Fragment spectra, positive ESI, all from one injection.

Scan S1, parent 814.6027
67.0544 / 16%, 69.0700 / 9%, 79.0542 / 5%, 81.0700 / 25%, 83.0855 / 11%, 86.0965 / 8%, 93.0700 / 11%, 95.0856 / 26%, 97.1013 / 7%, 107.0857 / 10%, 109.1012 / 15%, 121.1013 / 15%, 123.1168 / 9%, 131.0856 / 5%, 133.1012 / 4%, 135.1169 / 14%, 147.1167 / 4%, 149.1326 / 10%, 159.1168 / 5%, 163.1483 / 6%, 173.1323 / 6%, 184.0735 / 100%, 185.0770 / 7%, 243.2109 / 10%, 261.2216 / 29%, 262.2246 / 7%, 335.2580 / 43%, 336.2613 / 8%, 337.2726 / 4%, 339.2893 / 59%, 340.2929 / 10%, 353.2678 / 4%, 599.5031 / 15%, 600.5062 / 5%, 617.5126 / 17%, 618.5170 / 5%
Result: By mass alone: 173.1323 C13H17+, 163.1483 C12H19+, 159.1168 C12H15+, 149.1326 C11H17+, 135.1169 C10H15+, 123.1168 C9H15+, 121.1013 C9H13+, 109.1012 C8H13+, 107.0857 C8H11+, 97.1013 C7H13+, 95.0856 C7H11+, 93.0700 C7H9+, 86.0965 C5H12N+, 83.0855 C6H11+, 81.0700 C6H9+, 79.0542 C6H7+, 69.0700 C5H9+, 67.0544 C5H7+. Observed at 568 s.

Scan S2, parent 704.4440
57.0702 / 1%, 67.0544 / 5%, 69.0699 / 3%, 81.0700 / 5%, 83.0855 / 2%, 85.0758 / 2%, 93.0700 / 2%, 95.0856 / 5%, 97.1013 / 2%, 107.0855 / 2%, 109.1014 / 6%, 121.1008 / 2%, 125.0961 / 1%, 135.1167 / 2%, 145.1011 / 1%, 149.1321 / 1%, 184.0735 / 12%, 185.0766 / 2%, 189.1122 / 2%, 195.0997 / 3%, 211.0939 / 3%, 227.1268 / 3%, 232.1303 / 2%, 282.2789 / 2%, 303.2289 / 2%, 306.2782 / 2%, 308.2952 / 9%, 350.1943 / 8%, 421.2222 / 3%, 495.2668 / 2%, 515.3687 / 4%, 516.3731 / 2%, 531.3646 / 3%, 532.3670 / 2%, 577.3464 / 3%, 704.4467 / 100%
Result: Candidate ion formulas, none certain: C36H63N3NaO9+ (100% of fragment height). By mass alone: 149.1321 C11H17+, 145.1011 C11H13+, 135.1167 C10H15+, 125.0961 C8H13O+, 121.1008 C9H13+, 109.1014 C8H13+, 107.0855 C8H11+, 97.1013 C7H13+, 95.0856 C7H11+, 93.0700 C7H9+, 85.0758 C4H9N2+, 83.0855 C6H11+, 81.0700 C6H9+, 69.0699 C5H9+, 67.0544 C5H7+, 57.0702 C4H9+. Observed at 568 s.

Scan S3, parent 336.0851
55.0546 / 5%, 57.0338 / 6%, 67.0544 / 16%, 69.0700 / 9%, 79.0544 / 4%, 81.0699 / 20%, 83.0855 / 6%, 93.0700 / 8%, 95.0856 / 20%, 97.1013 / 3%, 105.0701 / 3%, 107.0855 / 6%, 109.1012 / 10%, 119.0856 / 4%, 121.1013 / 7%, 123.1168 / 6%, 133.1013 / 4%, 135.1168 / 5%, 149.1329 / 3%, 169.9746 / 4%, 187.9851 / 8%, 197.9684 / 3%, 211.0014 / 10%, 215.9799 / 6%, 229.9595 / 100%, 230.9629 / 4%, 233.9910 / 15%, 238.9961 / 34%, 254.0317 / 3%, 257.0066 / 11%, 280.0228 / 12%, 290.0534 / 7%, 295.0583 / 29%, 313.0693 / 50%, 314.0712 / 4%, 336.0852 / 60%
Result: Precursor loses C4H8 to 280.0228. By mass alone: 135.1168 C10H15+, 123.1168 C9H15+, 121.1013 C9H13+, 109.1012 C8H13+, 107.0855 C8H11+, 95.0856 C7H11+, 93.0700 C7H9+, 83.0855 C6H11+, 81.0699 C6H9+, 69.0700 C5H9+, 67.0544 C5H7+, 57.0338 C3H5O+, 55.0546 C4H7+. Observed at 568 s.

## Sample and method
Mass spectrometer: Q Exactive
Study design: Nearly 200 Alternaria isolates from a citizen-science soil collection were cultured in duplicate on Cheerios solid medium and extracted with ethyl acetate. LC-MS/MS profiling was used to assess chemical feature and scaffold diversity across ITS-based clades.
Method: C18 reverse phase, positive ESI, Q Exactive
Run type: pooled QC
Project: Chemical and Genetic Fungal Diversity
